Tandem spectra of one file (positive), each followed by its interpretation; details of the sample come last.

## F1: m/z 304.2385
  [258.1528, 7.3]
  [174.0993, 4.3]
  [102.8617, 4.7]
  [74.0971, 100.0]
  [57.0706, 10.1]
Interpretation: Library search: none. Ranked ion formulas (unconfirmed): C18H30N3O+ (score 0.40, explains 50%). Low-mass fragments fit 74.0971 C4H12N+. Observed at 6.9 min.

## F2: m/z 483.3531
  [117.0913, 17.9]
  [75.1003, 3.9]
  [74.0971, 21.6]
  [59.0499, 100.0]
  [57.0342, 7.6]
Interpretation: Likely PPG (8), CC(O)COC(C)COC(C)COC(C)COC(C)COC(C)COC(C)COC(C)CO or a close isomer (C24H50O9, [M+H]+). Estimated probability 0.78. Observed at 6.9 min.
Structure candidates for C24H50O9 [M+H]+, most likely first: 0.43 PPG (8), CC(O)COC(C)COC(C)COC(C)COC(C)COC(C)COC(C)COC(C)CO; 0.06 CC(O)COC(C)COC(C)COC(C)COCC(C)OCC(C)OCC(C)OCC(C)O; 0.51 other
Peak formulas, by exact mass: 117.0913 C6H13O2+; 59.0499 C3H7O+; 57.0342 C3H5O+

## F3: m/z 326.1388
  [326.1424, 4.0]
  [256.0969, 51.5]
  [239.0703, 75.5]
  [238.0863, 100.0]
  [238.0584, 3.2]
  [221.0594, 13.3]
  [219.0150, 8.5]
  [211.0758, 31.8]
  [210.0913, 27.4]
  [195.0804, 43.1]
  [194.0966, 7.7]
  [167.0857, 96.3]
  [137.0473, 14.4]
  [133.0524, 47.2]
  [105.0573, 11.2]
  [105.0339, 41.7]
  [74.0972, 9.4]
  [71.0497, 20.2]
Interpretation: Likely formula C19H19NO4 ([M+H]+, ion C19H20NO4+). Estimated probability 0.85. Observed at 7.0 min.
Peak formulas, by exact mass: 326.1424 precursor; 256.0969 C15H14NO3+ (C4H6O lost); 239.0703 C15H11O3+ (C4H9NO lost); 238.0863 C15H12NO2+ (C4H8O2 lost); 211.0758 C14H11O2+ (C5H9NO2 lost); 210.0913 C14H12NO+ (C5H8O3 lost); 195.0804 C14H11O+ (C5H9NO3 lost); 194.0966 C14H12N+ (C5H8O4 lost); 167.0857 C13H11+ (C6H9NO4 lost); 137.0473 C7H7NO2+•; 133.0524 C8H7NO+•; 105.0573 C7H7N+•; 105.0339 C7H5O+; 74.0972 C4H12N+; 71.0497 C4H7O+

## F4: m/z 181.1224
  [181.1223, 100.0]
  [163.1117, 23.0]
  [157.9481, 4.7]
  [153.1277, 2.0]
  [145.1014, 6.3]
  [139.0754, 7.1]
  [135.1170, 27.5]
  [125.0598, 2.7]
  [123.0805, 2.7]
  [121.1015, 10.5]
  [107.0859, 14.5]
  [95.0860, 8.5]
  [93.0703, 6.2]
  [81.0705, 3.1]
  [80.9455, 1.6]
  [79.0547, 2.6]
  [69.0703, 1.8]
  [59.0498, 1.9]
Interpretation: [M+H]+ of C11H16O2, probably Dihydroactinidiolide, CC1(C)CCCC2(C)OC(=O)C=C12. Estimated probability 0.83. Observed at 7.0 min.
Structure candidates for C11H16O2 [M+H]+, most likely first: 0.83 Dihydroactinidiolide, CC1(C)CCCC2(C)OC(=O)C=C12; 0.17 other
Peak formulas, by exact mass: 181.1223 precursor; 163.1117 C11H15O+ (H2O lost); 153.1277 C10H17O+ (CO lost); 145.1014 C11H13+ (2 H2O lost); 139.0754 C8H11O2+ (C3H6 lost); 135.1170 C10H15+ (CH2O2 lost); 125.0598 C7H9O2+ (C4H8 lost); 123.0805 C8H11O+ (C3H6O lost); 121.1015 C9H13+ (C2H4O2 lost); 107.0859 C8H11+ (C3H6O2 lost); 95.0860 C7H11+ (C4H6O2 lost); 93.0703 C7H9+ (C4H8O2 lost); 81.0705 C6H9+ (C5H8O2 lost); 79.0547 C6H7+ (C5H10O2 lost); 69.0703 C5H9+ (C6H8O2 lost); 59.0498 C3H7O+ (C8H10O lost)

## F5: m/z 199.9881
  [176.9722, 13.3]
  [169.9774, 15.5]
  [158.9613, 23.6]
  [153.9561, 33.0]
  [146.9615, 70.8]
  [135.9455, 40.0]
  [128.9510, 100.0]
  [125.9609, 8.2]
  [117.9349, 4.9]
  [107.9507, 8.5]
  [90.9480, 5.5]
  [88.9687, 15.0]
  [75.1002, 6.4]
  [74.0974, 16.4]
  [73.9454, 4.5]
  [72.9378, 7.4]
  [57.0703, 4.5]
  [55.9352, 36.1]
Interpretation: Reads as inorganic or metal-containing ion. Estimated probability 0.80. Observed at 7.1 min.

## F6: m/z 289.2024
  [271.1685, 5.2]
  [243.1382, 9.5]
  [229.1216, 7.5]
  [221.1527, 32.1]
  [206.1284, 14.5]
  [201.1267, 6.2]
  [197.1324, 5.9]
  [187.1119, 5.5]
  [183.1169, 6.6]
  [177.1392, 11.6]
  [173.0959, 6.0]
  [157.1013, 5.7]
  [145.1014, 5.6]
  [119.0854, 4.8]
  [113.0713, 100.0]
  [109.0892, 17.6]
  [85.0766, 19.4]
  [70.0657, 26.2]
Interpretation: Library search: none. Ranked ion formulas (unconfirmed): C16H25N4O+ (score 0.44, explains 80%). Low-mass fragments fit 113.0713 C5H9N2O+, 85.0766 C4H9N2+, 70.0657 C4H8N+. Commonly read as 70.0657 (proline immonium), though other structures fit. Observed at 7.1 min.

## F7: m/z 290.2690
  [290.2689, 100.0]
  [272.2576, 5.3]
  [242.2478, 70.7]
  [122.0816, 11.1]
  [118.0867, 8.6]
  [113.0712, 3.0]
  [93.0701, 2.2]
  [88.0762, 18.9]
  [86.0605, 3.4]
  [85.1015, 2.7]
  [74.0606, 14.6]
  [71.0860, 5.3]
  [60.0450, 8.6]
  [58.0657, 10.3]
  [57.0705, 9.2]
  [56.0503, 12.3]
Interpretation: Likely formula C16H35NO3 ([M+H]+, ion C16H36NO3+). Estimated probability 0.89. Observed at 7.1 min.
Structure candidates for C16H35NO3 [M+H]+, most likely first: 0.49 N,N-bis(2-hydroxyethyl)dodecan-1-amine oxide, CCCCCCCCCCCC[N+]([O-])(CCO)CCO; 0.51 other
Peak formulas, by exact mass: 290.2689 precursor; 242.2478 C15H32NO+ (CH4O2 lost); 122.0816 C4H12NO3+ (C12H24 lost); 118.0867 C5H12NO2+ (C11H24O lost); 88.0762 C4H10NO+; 86.0605 C4H8NO+; 74.0606 C3H8NO+; 71.0860 C5H11+; 60.0450 C2H6NO+; 58.0657 C3H8N+; 57.0705 C4H9+; 56.0503 C3H6N+

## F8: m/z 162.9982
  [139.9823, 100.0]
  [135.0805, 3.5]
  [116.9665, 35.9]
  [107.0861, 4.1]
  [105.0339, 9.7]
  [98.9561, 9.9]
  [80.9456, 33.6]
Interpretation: Reads as inorganic or metal-containing ion. Estimated probability 0.80. Observed at 7.1 min.

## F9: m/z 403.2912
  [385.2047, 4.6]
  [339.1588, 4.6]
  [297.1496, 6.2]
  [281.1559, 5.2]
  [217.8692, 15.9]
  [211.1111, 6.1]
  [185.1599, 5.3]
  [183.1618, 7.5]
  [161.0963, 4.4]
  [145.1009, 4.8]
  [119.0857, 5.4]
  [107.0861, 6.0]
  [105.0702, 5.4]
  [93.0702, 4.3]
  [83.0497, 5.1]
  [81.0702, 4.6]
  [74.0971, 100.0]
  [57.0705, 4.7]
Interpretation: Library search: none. No confident formula. Low-mass fragments fit 119.0857 C9H11+, 107.0861 C8H11+, 105.0702 C8H9+, 83.0497 C5H7O+, 74.0971 C4H12N+. Observed at 7.1 min.

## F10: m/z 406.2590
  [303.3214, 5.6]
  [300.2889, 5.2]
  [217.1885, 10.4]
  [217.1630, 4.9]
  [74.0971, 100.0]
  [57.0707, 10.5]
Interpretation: Ion formula probably C23H36NO5+. This ion alone may not settle the call. Estimated probability 0.62. Observed at 7.1 min.
Peak formulas, by exact mass: 74.0971 C4H12N+; 57.0707 C4H9+

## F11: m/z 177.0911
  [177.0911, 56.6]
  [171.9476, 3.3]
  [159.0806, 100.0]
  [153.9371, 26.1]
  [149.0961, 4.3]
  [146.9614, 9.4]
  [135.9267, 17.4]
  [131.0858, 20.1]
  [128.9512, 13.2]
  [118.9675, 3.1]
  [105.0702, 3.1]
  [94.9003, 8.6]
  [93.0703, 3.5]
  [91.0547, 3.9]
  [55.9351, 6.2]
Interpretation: Likely formula C11H12O2 ([M+H]+, ion C11H13O2+). Estimated probability 0.85. Observed at 7.1 min.
Peak formulas, by exact mass: 177.0911 precursor; 159.0806 C11H11O+ (H2O lost); 149.0961 C10H13O+ (CO lost); 131.0858 C10H11+ (CH2O2 lost)

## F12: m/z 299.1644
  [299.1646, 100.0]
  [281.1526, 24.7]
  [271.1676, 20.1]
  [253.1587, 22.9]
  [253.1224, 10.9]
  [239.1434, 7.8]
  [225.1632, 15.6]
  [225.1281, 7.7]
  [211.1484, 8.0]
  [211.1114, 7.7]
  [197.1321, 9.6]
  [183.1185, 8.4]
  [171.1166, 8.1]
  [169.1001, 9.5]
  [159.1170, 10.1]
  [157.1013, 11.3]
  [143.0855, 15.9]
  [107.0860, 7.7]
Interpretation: Ion formula C19H23O3+; adduct and structure open. Estimated probability 1.00. Observed at 7.2 min.
Peak formulas, by exact mass: 299.1646 precursor; 253.1587 C18H21O+ (CH2O2 lost); 253.1224 C17H17O2+ (C2H6O lost); 239.1434 C17H19O+ (C2H4O2 lost); 225.1281 C16H17O+ (C3H6O2 lost); 211.1484 C16H19+ (C3H4O3 lost); 183.1185 C14H15+ (C5H8O3 lost); 171.1166 C13H15+ (C6H8O3 lost); 159.1170 C12H15+ (C7H8O3 lost); 157.1013 C12H13+ (C7H10O3 lost); 143.0855 C11H11+ (C8H12O3 lost); 107.0860 C8H11+ (C11H12O3 lost)

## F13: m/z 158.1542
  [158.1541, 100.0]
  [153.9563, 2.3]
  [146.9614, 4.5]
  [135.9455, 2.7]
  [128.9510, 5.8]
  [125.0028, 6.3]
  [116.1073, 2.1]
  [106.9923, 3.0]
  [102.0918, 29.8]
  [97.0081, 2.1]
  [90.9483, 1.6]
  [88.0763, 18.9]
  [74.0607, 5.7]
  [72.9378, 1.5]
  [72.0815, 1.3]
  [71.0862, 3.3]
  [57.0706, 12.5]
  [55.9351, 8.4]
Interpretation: Likely formula C9H19NO ([M+H]+, ion C9H20NO+). This scan alone may not settle the call. Estimated probability 0.92. Observed at 7.2 min.
Structure candidates for C9H19NO [M+H]+, most likely first: 0.37 Nonanamide, CCCCCCCCC(N)=O; 0.63 other
Peak formulas, by exact mass: 158.1541 precursor; 116.1073 C6H14NO+ (C3H6 lost); 102.0918 C5H12NO+ (C4H8 lost); 88.0763 C4H10NO+ (C5H10 lost); 74.0607 C3H8NO+ (C6H12 lost); 72.0815 C4H10N+ (C5H10O lost); 71.0862 C5H11+ (C4H9NO lost); 57.0706 C4H9+ (C5H11NO lost)

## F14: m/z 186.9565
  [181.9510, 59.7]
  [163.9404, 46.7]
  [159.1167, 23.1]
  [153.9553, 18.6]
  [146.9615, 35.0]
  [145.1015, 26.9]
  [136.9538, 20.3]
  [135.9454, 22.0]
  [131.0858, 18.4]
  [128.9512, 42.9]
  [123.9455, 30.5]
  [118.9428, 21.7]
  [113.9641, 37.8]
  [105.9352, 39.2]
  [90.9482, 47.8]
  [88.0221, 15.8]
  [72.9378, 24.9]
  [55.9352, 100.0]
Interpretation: Reads as inorganic or metal-containing ion. Estimated probability 0.80. Observed at 7.2 min.

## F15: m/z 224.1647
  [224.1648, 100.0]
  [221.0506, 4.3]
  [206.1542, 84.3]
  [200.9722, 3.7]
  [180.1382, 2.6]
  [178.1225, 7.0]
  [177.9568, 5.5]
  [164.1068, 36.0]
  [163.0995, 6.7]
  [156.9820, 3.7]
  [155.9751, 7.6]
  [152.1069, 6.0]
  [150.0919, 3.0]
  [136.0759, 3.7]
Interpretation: Likely formula C13H21NO2 ([M+H]+, ion C13H22NO2+). Estimated probability 0.85. Observed at 7.3 min.
Peak formulas, by exact mass: 224.1648 precursor; 206.1542 C13H20NO+ (H2O lost); 178.1225 C11H16NO+ (C2H6O lost); 164.1068 C10H14NO+ (C3H8O lost); 152.1069 C9H14NO+ (C4H8O lost); 136.0759 C8H10NO+ (C5H12O lost)

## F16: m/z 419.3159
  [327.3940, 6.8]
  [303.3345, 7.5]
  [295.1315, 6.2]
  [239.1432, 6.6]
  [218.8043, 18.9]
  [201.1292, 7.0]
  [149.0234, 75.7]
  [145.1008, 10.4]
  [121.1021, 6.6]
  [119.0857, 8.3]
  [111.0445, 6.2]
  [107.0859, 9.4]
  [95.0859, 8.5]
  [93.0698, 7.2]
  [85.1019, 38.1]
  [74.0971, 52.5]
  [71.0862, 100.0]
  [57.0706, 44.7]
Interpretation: Likely formula C26H42O4 ([M+H]+, ion C26H43O4+). Estimated probability 0.90. Observed at 7.3 min.
Structure candidates for C26H42O4 [M+H]+, most likely first: 0.30 Diisononyl phthalate, CC(C)CCCCCCOC(=O)c1ccccc1C(=O)OCCCCCCC(C)C; 0.05 Bis(3,5,5-trimethylhexyl) phthalate, CC(CCOC(=O)c1ccccc1C(=O)OCCC(C)CC(C)(C)C)CC(C)(C)C; 0.03 bis(2,4-dimethylheptyl) benzene-1,2-dicarboxylate, CCCC(C)CC(C)COC(=O)c1ccccc1C(=O)OCC(C)CC(C)CCC; 0.62 other
Peak formulas, by exact mass: 149.0234 C8H5O3+; 145.1008 C11H13+; 121.1021 C9H13+; 119.0857 C9H11+; 111.0445 C6H7O2+; 107.0859 C8H11+; 95.0859 C7H11+; 93.0698 C7H9+; 85.1019 C6H13+; 71.0862 C5H11+; 57.0706 C4H9+

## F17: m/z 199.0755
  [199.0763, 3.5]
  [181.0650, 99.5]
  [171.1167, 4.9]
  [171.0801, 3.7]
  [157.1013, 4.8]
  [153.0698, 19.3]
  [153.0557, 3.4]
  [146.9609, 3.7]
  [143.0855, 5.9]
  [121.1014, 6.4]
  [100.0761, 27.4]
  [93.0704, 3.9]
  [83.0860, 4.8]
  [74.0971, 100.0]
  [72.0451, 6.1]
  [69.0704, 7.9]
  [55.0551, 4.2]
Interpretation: Likely formula C13H10O2 ([M+H]+, ion C13H11O2+). Observed at 7.3 min.

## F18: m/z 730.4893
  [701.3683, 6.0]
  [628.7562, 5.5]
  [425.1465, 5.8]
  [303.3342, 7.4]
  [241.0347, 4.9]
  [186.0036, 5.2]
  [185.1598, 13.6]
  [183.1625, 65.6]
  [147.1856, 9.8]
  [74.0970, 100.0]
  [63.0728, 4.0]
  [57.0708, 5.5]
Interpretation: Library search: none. Ranked ion formulas (unconfirmed): C42H68NO9+ (score 0.48, explains 52%). Low-mass fragments fit 74.0970 C4H12N+. Observed at 7.4 min.

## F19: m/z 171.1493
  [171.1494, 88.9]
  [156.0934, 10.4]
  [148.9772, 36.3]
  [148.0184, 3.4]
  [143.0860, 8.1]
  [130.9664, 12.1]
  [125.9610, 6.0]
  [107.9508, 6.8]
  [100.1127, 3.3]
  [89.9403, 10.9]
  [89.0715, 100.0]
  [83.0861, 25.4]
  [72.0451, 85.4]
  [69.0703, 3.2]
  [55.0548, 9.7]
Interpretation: [M+H]+ of C9H18N2O; best candidate, uncertain: 3-Cyclohexyl-1,1-dimethylurea, CN(C)C(=O)NC1CCCCC1. Estimated probability 0.55. Observed at 7.4 min.
Structure candidates for C9H18N2O [M+H]+, most likely first: 0.55 3-Cyclohexyl-1,1-dimethylurea, CN(C)C(=O)NC1CCCCC1; 0.45 other
Peak formulas, by exact mass: 171.1494 precursor; 89.0715 C3H9N2O+ (C6H10 lost); 83.0861 C6H11+ (C3H8N2O lost); 72.0451 C3H6NO+ (C6H13N lost); 55.0548 C4H7+ (C5H12N2O lost)

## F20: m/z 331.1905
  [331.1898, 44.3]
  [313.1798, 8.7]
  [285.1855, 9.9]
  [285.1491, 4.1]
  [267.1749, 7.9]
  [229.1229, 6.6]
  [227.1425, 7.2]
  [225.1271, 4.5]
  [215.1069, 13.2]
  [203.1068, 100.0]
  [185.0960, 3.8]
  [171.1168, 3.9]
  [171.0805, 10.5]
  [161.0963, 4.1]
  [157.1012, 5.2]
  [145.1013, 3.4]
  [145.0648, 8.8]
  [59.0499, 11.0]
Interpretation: Ion formula C20H27O4+; adduct and structure open. This scan alone may not settle the call. Estimated probability 0.97. Observed at 7.4 min.
Peak formulas, by exact mass: 331.1898 precursor; 285.1855 C19H25O2+ (CH2O2 lost); 285.1491 C18H21O3+ (C2H6O lost); 267.1749 C19H23O+ (CH2O2 + H2O lost); 229.1229 C15H17O2+ (C5H10O2 lost); 215.1069 C14H15O2+ (C6H12O2 lost); 203.1068 C13H15O2+ (C7H12O2 lost); 171.0805 C12H11O+ (C8H16O3 lost); 161.0963 C11H13O+ (C9H14O3 lost); 157.1012 C12H13+ (C8H14O4 lost); 145.0648 C10H9O+ (C10H18O3 lost); 59.0499 C3H7O+

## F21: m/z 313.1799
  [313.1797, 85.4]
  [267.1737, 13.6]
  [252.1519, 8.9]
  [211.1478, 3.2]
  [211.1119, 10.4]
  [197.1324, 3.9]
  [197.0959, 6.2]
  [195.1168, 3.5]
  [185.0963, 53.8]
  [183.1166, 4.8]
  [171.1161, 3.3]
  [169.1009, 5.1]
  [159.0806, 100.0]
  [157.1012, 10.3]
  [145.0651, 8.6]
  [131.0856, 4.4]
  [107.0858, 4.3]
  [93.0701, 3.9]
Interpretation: Likely formula C20H24O3 ([M+H]+, ion C20H25O3+). Likely class: Prenol lipids. Estimated probability 0.80. Observed at 7.4 min.
Structure candidates, most likely first: 0.09 C=C(C)c1ccc2c(c1)C(=O)CC1C(C)(C(=O)O)CCCC21C as [M+H]+ (in silico); 0.08 15-Hydroxy-7-oxodehydroabietic acid, CC(C)(O)c1ccc2c(c1)C(=O)CC1C(C)(C(=O)O)CCCC21C as [M+H-H2O]+; 0.83 other
Peak formulas, by exact mass: 313.1797 precursor; 211.1119 C15H15O+ (C5H10O2 lost); 197.0959 C14H13O+ (C6H12O2 lost); 185.0963 C13H13O+ (C7H12O2 lost); 183.1166 C14H15+ (C6H10O3 lost); 169.1009 C13H13+ (C7H12O3 lost); 159.0806 C11H11O+ (C9H14O2 lost); 157.1012 C12H13+ (C8H12O3 lost); 145.0651 C10H9O+ (C10H16O2 lost); 131.0856 C10H11+ (C10H14O3 lost); 107.0858 C8H11+

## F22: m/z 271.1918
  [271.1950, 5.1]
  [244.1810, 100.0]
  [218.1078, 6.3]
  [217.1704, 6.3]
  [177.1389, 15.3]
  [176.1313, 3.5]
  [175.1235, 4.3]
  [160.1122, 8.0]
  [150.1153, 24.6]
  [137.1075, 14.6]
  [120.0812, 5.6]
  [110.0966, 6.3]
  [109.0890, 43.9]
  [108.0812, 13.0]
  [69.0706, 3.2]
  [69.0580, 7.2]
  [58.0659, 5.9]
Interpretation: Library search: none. No confident formula. Losses from the precursor: HCN to 244.1810. Low-mass fragments fit 160.1122 C11H14N+, 137.1075 C8H13N2+, 120.0812 C8H10N+, 110.0966 C7H12N+, 108.0812 C7H10N+. Observed at 7.4 min.

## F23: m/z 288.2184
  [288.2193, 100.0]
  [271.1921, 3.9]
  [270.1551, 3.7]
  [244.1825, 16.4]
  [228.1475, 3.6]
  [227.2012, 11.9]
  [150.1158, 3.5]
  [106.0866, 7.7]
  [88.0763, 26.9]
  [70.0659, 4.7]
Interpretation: Ion formula probably C15H30NO4+. Estimated probability 0.57. Observed at 7.4 min.
Peak formulas, by exact mass: 288.2193 precursor; 271.1921 C15H27O4+ (NH3 lost); 227.2012 C14H27O2+ (CH3NO2 lost); 106.0866 C4H12NO2+ (C11H18O2 lost); 88.0763 C4H10NO+; 70.0659 C4H8N+

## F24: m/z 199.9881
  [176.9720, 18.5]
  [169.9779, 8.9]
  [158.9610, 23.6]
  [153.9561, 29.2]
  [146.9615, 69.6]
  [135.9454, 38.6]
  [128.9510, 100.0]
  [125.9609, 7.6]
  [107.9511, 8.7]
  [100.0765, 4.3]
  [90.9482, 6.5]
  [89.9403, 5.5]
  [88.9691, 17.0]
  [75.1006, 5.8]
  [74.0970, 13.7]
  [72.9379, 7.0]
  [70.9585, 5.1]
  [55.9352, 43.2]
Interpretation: Reads as inorganic or metal-containing ion. Estimated probability 0.80. Observed at 7.5 min.

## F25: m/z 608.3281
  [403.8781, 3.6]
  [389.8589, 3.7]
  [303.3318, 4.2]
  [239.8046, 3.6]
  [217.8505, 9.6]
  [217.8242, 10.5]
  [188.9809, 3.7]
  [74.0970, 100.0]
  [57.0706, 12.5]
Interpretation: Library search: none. Ranked ion formulas (unconfirmed): C28H50NO13+ (score 0.09, explains 34%). Low-mass fragments fit 74.0970 C4H12N+. Observed at 7.5 min.

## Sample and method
Source given for the study: environmental samples
Instrument: Q Exactive HF
Preparation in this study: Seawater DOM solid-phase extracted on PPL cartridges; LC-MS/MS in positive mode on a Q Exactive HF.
Material: seawater dissolved organic matter
Extract: PPL solid-phase extraction
Setting: ocean cast 43
Method: LC-MS/MS positive mode, Q Exactive HF
Title: LC-MS/MS based non-targeted metabolomics from PPL solid-phase-extracted DOM from EXPORTS
